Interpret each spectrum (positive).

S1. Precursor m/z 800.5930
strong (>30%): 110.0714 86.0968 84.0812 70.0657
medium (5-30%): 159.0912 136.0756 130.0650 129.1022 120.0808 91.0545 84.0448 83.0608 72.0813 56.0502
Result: Low-mass fragments fit 159.0912 C10H11N2+, 130.0650 C9H8N+, 120.0808 C8H10N+, 110.0714 C5H8N3+, 91.0545 C7H7+, 86.0968 C5H12N+, 84.0812 C5H10N+, 84.0448 C4H6NO+, 83.0608 C4H7N2+, 72.0813 C4H10N+, 70.0657 C4H8N+, 56.0502 C3H6N+. Commonly read as 120.0808 (phenylalanine immonium), 110.0714 (histidine immonium), 86.0968 (leucine or isoleucine immonium), though other structures fit. RT = 2.5 min

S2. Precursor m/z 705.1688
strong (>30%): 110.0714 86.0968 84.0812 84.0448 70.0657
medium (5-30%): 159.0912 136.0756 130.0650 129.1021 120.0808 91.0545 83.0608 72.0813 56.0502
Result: Low-mass fragments fit 159.0912 C10H11N2+, 130.0650 C9H8N+, 120.0808 C8H10N+, 110.0714 C5H8N3+, 91.0545 C7H7+, 86.0968 C5H12N+, 84.0812 C5H10N+, 84.0448 C4H6NO+, 83.0608 C4H7N2+, 72.0813 C4H10N+, 70.0657 C4H8N+, 56.0502 C3H6N+. Commonly read as 120.0808 (phenylalanine immonium), 110.0714 (histidine immonium), 86.0968 (leucine or isoleucine immonium), though other structures fit. RT = 2.5 min

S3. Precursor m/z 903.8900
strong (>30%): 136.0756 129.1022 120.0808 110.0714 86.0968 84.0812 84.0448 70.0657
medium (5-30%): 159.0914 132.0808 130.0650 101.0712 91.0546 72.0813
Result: Low-mass fragments fit 159.0914 C10H11N2+, 132.0808 C9H10N+, 130.0650 C9H8N+, 120.0808 C8H10N+, 110.0714 C5H8N3+, 101.0712 C4H9N2O+, 91.0546 C7H7+, 86.0968 C5H12N+, 84.0812 C5H10N+, 84.0448 C4H6NO+, 72.0813 C4H10N+, 70.0657 C4H8N+. Commonly read as 120.0808 (phenylalanine immonium), 110.0714 (histidine immonium), 86.0968 (leucine or isoleucine immonium), though other structures fit. RT = 2.5 min

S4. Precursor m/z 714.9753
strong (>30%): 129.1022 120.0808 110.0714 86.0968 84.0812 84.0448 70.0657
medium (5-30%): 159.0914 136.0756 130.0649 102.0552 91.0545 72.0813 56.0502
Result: Low-mass fragments fit 159.0914 C10H11N2+, 130.0649 C9H8N+, 120.0808 C8H10N+, 110.0714 C5H8N3+, 102.0552 C4H8NO2+, 91.0545 C7H7+, 86.0968 C5H12N+, 84.0812 C5H10N+, 84.0448 C4H6NO+, 72.0813 C4H10N+, 70.0657 C4H8N+, 56.0502 C3H6N+. Commonly read as 120.0808 (phenylalanine immonium), 110.0714 (histidine immonium), 86.0968 (leucine or isoleucine immonium), though other structures fit. RT = 2.5 min

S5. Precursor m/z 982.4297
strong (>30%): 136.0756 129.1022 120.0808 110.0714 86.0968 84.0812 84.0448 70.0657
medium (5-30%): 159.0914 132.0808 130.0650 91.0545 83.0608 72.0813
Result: Low-mass fragments fit 159.0914 C10H11N2+, 132.0808 C9H10N+, 130.0650 C9H8N+, 120.0808 C8H10N+, 110.0714 C5H8N3+, 91.0545 C7H7+, 86.0968 C5H12N+, 84.0812 C5H10N+, 84.0448 C4H6NO+, 83.0608 C4H7N2+, 72.0813 C4H10N+, 70.0657 C4H8N+. Commonly read as 159.0914 (tryptophan immonium), 120.0808 (phenylalanine immonium), 110.0714 (histidine immonium), though other structures fit. RT = 2.5 min

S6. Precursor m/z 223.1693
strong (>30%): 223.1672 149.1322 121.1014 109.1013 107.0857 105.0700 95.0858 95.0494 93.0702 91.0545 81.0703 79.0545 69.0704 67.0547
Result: Low-mass fragments fit 149.1322 C11H17+, 121.1014 C9H13+, 109.1013 C8H13+, 107.0857 C8H11+, 105.0700 C8H9+, 95.0858 C7H11+, 95.0494 C6H7O+, 93.0702 C7H9+, 91.0545 C7H7+, 81.0703 C6H9+, 79.0545 C6H7+, 69.0704 C5H9+, 67.0547 C5H7+. Commonly read as 91.0545 (benzyl or tropylium), though other structures fit. RT = 2.5 min

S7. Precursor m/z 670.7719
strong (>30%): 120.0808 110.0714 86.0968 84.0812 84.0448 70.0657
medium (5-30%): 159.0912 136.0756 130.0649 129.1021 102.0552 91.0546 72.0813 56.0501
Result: Low-mass fragments fit 159.0912 C10H11N2+, 130.0649 C9H8N+, 120.0808 C8H10N+, 110.0714 C5H8N3+, 102.0552 C4H8NO2+, 91.0546 C7H7+, 86.0968 C5H12N+, 84.0812 C5H10N+, 84.0448 C4H6NO+, 72.0813 C4H10N+, 70.0657 C4H8N+, 56.0501 C3H6N+. Commonly read as 120.0808 (phenylalanine immonium), 110.0714 (histidine immonium), 86.0968 (leucine or isoleucine immonium), though other structures fit. RT = 2.5 min

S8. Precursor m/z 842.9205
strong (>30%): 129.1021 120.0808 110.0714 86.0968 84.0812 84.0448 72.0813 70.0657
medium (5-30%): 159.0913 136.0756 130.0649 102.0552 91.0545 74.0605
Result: Low-mass fragments fit 159.0913 C10H11N2+, 130.0649 C9H8N+, 120.0808 C8H10N+, 110.0714 C5H8N3+, 102.0552 C4H8NO2+, 91.0545 C7H7+, 86.0968 C5H12N+, 84.0812 C5H10N+, 84.0448 C4H6NO+, 74.0605 C3H8NO+, 72.0813 C4H10N+, 70.0657 C4H8N+. Commonly read as 120.0808 (phenylalanine immonium), 110.0714 (histidine immonium), 86.0968 (leucine or isoleucine immonium), though other structures fit. RT = 2.5 min

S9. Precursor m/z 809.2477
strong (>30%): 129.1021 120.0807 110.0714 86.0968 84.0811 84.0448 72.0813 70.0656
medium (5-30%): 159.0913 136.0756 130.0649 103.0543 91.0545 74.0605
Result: Low-mass fragments fit 159.0913 C10H11N2+, 130.0649 C9H8N+, 120.0807 C8H10N+, 110.0714 C5H8N3+, 103.0543 C8H7+, 91.0545 C7H7+, 86.0968 C5H12N+, 84.0811 C5H10N+, 84.0448 C4H6NO+, 74.0605 C3H8NO+, 72.0813 C4H10N+, 70.0656 C4H8N+. Commonly read as 120.0807 (phenylalanine immonium), 110.0714 (histidine immonium), 86.0968 (leucine or isoleucine immonium), though other structures fit. RT = 2.6 min

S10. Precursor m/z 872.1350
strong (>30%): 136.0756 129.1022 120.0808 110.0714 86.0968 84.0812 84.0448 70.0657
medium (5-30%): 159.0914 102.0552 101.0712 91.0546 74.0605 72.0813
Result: Low-mass fragments fit 159.0914 C10H11N2+, 120.0808 C8H10N+, 110.0714 C5H8N3+, 102.0552 C4H8NO2+, 101.0712 C4H9N2O+, 91.0546 C7H7+, 86.0968 C5H12N+, 84.0812 C5H10N+, 84.0448 C4H6NO+, 74.0605 C3H8NO+, 72.0813 C4H10N+, 70.0657 C4H8N+. Commonly read as 120.0808 (phenylalanine immonium), 110.0714 (histidine immonium), 84.0812 (lysine or pipecolate immonium), though other structures fit. RT = 2.7 min

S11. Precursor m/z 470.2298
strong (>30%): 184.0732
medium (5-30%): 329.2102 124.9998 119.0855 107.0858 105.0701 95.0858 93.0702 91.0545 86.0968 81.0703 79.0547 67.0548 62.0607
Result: Precursor loses C2H8NO4P to 329.2102. Low-mass fragments fit 119.0855 C9H11+, 107.0858 C8H11+, 105.0701 C8H9+, 95.0858 C7H11+, 93.0702 C7H9+, 91.0545 C7H7+, 86.0968 C5H12N+, 81.0703 C6H9+, 79.0547 C6H7+, 67.0548 C5H7+, 62.0607 C2H8NO+. RT = 2.8 min

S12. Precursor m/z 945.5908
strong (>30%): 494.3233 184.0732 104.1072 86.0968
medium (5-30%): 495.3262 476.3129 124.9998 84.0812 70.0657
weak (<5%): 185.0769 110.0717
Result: Low-mass fragments fit 104.1072 C5H14NO+, 86.0968 C5H12N+, 84.0812 C5H10N+, 70.0657 C4H8N+. Commonly read as 104.1072 (choline), though other structures fit. RT = 2.9 min

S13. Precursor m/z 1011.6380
strong (>30%): 184.0730 [C5H15NO4P+] 86.0968 [C5H12N+]
medium (5-30%): 520.3389 494.3230 124.9997 [C2H6O4P+] 104.1071 [C5H14NO+]
Result: Tentatively the lipid LPC 17:2 (C25H48NO7P, [2M+H]+). Another ion of the same compound would help confirm this. Confidence 0.90. RT = 2.9 min

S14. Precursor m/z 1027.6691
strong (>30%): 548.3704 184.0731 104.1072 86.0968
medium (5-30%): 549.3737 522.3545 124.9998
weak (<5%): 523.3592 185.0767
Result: Low-mass fragments fit 104.1072 C5H14NO+, 86.0968 C5H12N+. Commonly read as 104.1072 (choline), though other structures fit. RT = 3.0 min

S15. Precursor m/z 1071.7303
strong (>30%): 524.3702 184.0730 [C5H15NO4P+] 104.1071 [C5H14NO+] 86.0968 [C5H12N+]
medium (5-30%): 550.3853 549.3733 548.3698 546.3527 525.3734 124.9997 [C2H6O4P+]
weak (<5%): 1071.7295 [precursor]
Result: Likely the lipid LPC 19:1 (C27H54NO7P, [2M+H]+). Another ion of the same compound would help confirm this. Confidence 0.86. RT = 3.0 min

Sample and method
Species: Mus musculus
Instrument: Q Exactive Plus
Time: 17 days after infection
Material: liver
Treatment: infected, benznidazole
Strain: C3H/HeJ
Health: acute Chagas disease
Method: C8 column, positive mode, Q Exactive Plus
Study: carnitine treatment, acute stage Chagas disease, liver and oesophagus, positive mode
